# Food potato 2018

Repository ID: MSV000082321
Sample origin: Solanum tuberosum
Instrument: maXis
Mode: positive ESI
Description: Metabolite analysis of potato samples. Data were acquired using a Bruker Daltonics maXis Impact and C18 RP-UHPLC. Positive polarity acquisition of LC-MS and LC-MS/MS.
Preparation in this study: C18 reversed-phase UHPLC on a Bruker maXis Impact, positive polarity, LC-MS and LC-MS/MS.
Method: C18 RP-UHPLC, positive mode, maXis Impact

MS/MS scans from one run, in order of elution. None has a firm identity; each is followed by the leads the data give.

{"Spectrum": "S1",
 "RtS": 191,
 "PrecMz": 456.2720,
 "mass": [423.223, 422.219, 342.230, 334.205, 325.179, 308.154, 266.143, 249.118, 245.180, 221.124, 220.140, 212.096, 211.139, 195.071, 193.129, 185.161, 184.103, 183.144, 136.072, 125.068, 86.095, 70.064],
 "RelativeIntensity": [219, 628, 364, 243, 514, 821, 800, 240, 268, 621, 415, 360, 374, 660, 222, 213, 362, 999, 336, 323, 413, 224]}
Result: Low-mass fragments fit 86.095 C5H12N+, 70.064 C4H8N+. Commonly read as 86.095 (leucine or isoleucine immonium), 70.064 (proline immonium), though other structures fit.

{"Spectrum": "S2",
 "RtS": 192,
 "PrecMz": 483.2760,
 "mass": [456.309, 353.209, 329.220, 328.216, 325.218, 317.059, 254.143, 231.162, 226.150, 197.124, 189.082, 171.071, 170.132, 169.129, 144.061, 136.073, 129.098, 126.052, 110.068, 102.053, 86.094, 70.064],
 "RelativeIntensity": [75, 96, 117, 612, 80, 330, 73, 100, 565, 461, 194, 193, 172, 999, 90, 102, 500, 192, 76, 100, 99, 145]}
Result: Low-mass fragments fit 70.064 C4H8N+.

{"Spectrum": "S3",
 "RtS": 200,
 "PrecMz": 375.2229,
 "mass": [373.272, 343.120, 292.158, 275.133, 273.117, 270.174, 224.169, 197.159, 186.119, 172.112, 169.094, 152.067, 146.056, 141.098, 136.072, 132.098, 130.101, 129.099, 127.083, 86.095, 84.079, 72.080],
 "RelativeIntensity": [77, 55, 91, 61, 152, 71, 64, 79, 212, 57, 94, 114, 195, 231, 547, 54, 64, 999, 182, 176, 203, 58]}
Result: Low-mass fragments fit 172.112 C12H14N+, 72.080 C4H10N+.

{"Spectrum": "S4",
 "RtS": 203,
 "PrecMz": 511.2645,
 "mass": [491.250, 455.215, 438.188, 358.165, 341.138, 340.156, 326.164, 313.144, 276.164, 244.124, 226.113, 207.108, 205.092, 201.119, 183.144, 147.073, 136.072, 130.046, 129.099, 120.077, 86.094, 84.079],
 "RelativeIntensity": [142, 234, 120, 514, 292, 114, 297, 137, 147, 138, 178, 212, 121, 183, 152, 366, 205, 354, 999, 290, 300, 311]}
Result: Low-mass fragments fit 84.079 C5H10N+. Commonly read as 84.079 (lysine or pipecolate immonium), though other structures fit.

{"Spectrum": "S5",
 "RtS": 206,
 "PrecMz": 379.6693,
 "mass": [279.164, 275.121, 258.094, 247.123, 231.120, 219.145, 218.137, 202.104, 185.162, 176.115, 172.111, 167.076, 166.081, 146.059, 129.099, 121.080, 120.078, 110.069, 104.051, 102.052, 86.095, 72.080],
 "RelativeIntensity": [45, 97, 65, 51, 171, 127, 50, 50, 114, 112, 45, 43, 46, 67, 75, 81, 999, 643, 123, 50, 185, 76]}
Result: Low-mass fragments fit 86.095 C5H12N+, 72.080 C4H10N+. Commonly read as 86.095 (leucine or isoleucine immonium), though other structures fit.

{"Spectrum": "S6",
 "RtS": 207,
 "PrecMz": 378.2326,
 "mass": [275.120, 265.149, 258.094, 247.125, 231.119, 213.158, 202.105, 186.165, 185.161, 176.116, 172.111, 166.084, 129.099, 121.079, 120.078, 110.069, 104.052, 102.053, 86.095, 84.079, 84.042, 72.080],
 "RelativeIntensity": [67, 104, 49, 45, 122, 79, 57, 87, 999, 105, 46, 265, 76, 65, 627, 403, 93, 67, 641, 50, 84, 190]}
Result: Low-mass fragments fit 102.053 C4H8NO2+, 86.095 C5H12N+, 72.080 C4H10N+. Commonly read as 86.095 (leucine or isoleucine immonium), though other structures fit.

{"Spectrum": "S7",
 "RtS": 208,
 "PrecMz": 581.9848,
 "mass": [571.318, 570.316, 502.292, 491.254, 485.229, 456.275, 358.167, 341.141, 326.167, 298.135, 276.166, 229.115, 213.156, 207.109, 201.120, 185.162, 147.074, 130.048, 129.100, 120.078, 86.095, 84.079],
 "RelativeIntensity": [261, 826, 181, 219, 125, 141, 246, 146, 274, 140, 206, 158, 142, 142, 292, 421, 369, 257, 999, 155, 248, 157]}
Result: Low-mass fragments fit 86.095 C5H12N+, 84.079 C5H10N+. Commonly read as 86.095 (leucine or isoleucine immonium), 84.079 (lysine or pipecolate immonium), though other structures fit.

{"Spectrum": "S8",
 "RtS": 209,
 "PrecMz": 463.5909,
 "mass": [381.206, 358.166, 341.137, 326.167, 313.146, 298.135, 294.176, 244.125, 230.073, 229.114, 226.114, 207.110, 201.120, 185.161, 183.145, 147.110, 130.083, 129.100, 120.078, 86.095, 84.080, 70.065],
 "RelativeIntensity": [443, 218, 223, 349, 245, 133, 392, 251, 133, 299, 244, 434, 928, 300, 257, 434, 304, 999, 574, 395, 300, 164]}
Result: Low-mass fragments fit 86.095 C5H12N+, 84.080 C5H10N+, 70.065 C4H8N+. Commonly read as 86.095 (leucine or isoleucine immonium), 84.080 (lysine or pipecolate immonium), 70.065 (proline immonium), though other structures fit.

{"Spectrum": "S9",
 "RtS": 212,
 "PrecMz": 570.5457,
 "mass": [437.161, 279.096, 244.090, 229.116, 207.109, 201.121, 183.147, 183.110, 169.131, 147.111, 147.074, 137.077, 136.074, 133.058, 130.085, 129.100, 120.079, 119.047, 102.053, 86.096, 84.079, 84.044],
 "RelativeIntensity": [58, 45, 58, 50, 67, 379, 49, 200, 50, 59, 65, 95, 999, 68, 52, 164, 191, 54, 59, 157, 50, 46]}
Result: Low-mass fragments fit 147.111 C6H15N2O2+, 102.053 C4H8NO2+, 86.096 C5H12N+, 84.079 C5H10N+. Commonly read as 86.096 (leucine or isoleucine immonium), though other structures fit.

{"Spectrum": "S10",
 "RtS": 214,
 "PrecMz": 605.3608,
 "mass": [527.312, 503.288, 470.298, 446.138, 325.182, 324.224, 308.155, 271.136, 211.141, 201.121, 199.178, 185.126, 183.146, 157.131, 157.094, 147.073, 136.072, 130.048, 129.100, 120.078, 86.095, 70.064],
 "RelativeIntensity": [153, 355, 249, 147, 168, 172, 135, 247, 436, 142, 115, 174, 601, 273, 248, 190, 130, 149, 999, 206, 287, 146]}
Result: Neutral losses: C6H6 to 527.312. Low-mass fragments fit 86.095 C5H12N+, 70.064 C4H8N+. Commonly read as 86.095 (leucine or isoleucine immonium), though other structures fit.

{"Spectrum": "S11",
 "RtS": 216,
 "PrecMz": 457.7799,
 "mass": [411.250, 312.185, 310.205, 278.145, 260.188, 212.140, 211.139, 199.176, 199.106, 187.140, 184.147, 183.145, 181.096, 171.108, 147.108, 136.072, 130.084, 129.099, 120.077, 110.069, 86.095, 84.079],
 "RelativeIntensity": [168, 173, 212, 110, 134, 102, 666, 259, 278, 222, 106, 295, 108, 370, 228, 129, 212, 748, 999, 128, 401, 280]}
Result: No annotation.

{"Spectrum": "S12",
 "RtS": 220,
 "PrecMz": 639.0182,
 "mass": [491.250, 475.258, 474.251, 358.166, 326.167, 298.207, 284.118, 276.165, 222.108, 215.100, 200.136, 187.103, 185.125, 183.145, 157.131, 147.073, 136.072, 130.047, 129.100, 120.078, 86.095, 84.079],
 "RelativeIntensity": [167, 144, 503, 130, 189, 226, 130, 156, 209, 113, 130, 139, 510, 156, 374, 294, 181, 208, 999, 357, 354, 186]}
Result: Low-mass fragments fit 86.095 C5H12N+. Commonly read as 86.095 (leucine or isoleucine immonium), though other structures fit.

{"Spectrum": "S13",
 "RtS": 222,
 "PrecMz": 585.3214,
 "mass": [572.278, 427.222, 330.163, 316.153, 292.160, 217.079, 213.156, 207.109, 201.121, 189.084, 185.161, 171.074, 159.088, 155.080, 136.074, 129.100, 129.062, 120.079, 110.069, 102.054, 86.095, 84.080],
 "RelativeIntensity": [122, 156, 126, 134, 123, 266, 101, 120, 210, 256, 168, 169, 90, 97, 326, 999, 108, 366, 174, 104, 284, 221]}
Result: Low-mass fragments fit 102.054 C4H8NO2+, 86.095 C5H12N+, 84.080 C5H10N+. Commonly read as 86.095 (leucine or isoleucine immonium), 84.080 (lysine or pipecolate immonium), though other structures fit.

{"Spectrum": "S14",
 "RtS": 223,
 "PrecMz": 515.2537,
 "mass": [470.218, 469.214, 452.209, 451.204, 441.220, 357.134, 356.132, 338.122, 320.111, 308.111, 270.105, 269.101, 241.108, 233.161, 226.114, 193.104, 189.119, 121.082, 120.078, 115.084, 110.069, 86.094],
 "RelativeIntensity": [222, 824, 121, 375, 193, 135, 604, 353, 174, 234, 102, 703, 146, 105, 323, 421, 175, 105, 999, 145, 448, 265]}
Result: No annotation.

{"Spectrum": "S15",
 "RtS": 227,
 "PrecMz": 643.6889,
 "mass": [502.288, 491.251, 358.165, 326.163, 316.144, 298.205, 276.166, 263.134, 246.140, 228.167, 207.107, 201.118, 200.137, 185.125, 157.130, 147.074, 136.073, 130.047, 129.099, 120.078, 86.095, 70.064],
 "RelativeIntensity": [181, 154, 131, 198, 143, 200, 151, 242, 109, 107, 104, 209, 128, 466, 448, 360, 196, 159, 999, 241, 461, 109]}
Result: Low-mass fragments fit 86.095 C5H12N+, 70.064 C4H8N+. Commonly read as 86.095 (leucine or isoleucine immonium), though other structures fit.

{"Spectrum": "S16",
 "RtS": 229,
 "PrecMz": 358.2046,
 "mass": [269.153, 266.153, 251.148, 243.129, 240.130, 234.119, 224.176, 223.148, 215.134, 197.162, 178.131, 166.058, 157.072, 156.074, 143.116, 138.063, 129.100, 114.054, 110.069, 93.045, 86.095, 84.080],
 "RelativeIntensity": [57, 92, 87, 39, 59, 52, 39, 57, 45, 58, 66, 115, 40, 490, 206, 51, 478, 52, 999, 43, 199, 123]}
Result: Low-mass fragments fit 86.095 C5H12N+, 84.080 C5H10N+. Commonly read as 86.095 (leucine or isoleucine immonium), though other structures fit.

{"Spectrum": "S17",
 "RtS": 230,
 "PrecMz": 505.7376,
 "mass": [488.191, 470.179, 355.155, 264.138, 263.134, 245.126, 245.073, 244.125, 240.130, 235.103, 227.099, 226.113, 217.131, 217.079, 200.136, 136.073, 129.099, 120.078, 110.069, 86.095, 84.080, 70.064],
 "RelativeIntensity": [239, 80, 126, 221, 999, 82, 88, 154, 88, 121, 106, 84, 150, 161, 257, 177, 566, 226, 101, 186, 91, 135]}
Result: Low-mass fragments fit 86.095 C5H12N+, 84.080 C5H10N+, 70.064 C4H8N+. Commonly read as 86.095 (leucine or isoleucine immonium), though other structures fit.

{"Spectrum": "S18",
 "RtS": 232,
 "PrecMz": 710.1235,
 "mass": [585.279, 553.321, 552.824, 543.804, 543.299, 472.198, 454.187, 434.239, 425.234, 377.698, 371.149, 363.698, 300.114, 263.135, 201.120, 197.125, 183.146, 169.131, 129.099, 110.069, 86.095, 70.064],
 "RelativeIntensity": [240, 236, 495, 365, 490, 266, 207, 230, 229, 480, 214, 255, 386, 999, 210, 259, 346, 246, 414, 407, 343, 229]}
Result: Low-mass fragments fit 86.095 C5H12N+, 70.064 C4H8N+. Commonly read as 86.095 (leucine or isoleucine immonium), 70.064 (proline immonium), though other structures fit.

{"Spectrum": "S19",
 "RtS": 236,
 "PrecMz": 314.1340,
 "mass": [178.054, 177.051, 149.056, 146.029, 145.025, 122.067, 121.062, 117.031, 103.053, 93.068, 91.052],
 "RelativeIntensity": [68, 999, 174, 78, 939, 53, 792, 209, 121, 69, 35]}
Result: Candidate ion formulas, none certain: C13H20N3O6+ (score 0.19, explains 85%).

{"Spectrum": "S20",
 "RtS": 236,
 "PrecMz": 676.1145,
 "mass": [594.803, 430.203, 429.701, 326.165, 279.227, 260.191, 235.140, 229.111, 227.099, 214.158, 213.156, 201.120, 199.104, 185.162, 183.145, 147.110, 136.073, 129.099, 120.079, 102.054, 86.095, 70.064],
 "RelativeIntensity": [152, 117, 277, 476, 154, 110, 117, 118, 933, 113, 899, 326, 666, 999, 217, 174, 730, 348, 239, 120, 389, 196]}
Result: Low-mass fragments fit 102.054 C4H8NO2+, 86.095 C5H12N+, 70.064 C4H8N+. Commonly read as 86.095 (leucine or isoleucine immonium), 70.064 (proline immonium), though other structures fit.

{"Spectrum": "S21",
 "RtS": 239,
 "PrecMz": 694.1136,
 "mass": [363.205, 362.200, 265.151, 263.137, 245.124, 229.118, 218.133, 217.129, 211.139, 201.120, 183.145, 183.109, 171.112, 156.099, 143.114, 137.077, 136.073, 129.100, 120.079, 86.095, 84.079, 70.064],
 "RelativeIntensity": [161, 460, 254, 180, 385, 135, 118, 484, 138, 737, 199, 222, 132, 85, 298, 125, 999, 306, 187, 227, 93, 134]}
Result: Low-mass fragments fit 86.095 C5H12N+, 84.079 C5H10N+, 70.064 C4H8N+. Commonly read as 86.095 (leucine or isoleucine immonium), though other structures fit.

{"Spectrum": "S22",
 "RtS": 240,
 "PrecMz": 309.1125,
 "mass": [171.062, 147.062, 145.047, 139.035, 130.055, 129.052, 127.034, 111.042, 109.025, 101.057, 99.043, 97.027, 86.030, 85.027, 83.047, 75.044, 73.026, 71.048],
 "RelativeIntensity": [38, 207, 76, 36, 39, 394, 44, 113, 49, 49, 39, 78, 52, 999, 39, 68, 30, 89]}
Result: Ion formula probably C19H17O4+. May be an in-source fragment.
Peak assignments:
  71.048 = C4H7O+
  75.044 = C3H7O2+
  85.027 = C4H5O2+
  97.027 = C5H5O2+
